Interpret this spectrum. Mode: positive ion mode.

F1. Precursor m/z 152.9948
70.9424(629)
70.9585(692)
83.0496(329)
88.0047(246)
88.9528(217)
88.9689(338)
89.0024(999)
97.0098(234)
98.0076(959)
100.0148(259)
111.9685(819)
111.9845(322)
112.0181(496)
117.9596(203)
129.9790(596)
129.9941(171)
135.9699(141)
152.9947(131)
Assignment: Reads as inorganic or metal-containing ion. This scan alone may not settle the call. Estimated probability 0.78. RT 15.9 min.

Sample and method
Organism: Homo sapiens
Study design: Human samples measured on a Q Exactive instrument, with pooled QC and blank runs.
Method: Q Exactive
Data set: data grenoble-08-06-2020-blabla
